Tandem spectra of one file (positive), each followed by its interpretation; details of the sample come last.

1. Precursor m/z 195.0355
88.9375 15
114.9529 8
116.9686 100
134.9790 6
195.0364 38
Likely inorganic or metal-containing ion. Confidence 0.80. Eluted at 4.8 min.

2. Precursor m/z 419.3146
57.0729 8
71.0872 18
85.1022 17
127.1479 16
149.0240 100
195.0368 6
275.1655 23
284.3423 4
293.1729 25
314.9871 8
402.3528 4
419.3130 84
[M+H]+ of C26H42O4; a weak lead is Diisononyl phthalate, CC(C)CCCCCCOC(=O)c1ccccc1C(=O)OCCCCCCC(C)C or something close to it. The call may need more than this one scan. Confidence 0.58. Eluted at 4.8 min.
Assigned peaks: 85.1022: C6H13+; 127.1479: C9H19+; 149.0240: C8H5O3+; 275.1655: C17H23O3+; 419.3130: precursor
Structure candidates for C26H42O4 [M+H]+, most likely first: Diisononyl phthalate, CC(C)CCCCCCOC(=O)c1ccccc1C(=O)OCCCCCCC(C)C 0.40; Bis(3,5,5-trimethylhexyl) phthalate, CC(CCOC(=O)c1ccccc1C(=O)OCCC(C)CC(C)(C)C)CC(C)(C)C 0.06; not listed 0.54

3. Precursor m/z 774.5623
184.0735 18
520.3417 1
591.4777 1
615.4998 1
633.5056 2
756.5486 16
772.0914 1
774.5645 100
Likely the lipid PC 34:2;O (C42H80NO9P, [M+H]+). Confidence 0.73. Eluted at 4.9 min.
Assigned peaks: 184.0735: C5H15NO4P+; 615.4998: C39H67O5+; 633.5056: C39H69O6+; 774.5645: precursor

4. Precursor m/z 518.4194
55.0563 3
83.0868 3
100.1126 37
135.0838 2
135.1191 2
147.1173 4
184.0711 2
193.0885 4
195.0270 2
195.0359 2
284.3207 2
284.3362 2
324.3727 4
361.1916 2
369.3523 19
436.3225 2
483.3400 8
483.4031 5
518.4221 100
Low-mass fragments fit 147.1173 C11H15+, 100.1126 C6H14N+. No formula scored well. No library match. Eluted at 4.9 min.

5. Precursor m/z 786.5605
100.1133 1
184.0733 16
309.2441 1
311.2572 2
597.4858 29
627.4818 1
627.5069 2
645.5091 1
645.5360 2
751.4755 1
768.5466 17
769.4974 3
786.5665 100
Best ion formula, uncertain: C43H81NO9P+. Confidence 0.72. Eluted at 4.9 min.
Assigned peaks: 184.0733: C5H15NO4P+; 311.2572: C19H35O3+; 597.4858: C32H70O7P+; 645.5360: C41H74O3P+; 786.5665: precursor

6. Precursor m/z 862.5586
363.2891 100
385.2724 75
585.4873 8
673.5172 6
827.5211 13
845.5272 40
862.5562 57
Best ion formula, uncertain: C48H81NO10P+. Eluted at 4.9 min.
Assigned peaks: 363.2891: C23H39O3+; 585.4873: C38H65O4+; 827.5211: C48H76O9P+; 862.5562: precursor

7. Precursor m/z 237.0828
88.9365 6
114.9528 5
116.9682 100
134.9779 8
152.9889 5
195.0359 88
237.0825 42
Likely calcium adduct ion: CaC8H21O3S+. Confidence 0.93. Eluted at 4.9 min.

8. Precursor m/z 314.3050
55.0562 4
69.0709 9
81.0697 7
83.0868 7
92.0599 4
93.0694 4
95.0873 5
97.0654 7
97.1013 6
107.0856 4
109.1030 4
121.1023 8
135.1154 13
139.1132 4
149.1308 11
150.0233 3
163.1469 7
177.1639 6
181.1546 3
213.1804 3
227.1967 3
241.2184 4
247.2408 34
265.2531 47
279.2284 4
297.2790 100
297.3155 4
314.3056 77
Likely the lipid FA 18:1 methyl ester (C19H36O2, [M+NH4]+). Confidence 0.72. Eluted at 4.9 min.
Assigned peaks: 69.0709: C5H9+; 81.0697: C6H9+; 93.0694: C7H9+; 97.0654: C6H9O+; 97.1013: C7H13+; 107.0856: C8H11+; 121.1023: C9H13+; 247.2408: C18H31+; 265.2531: C18H33O+; 297.2790: C19H37O2+; 314.3056: precursor

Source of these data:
Organism: Homo sapiens
Method: positive mode QTOF
Material: cultured liver cells
Strain: HepG2
Title: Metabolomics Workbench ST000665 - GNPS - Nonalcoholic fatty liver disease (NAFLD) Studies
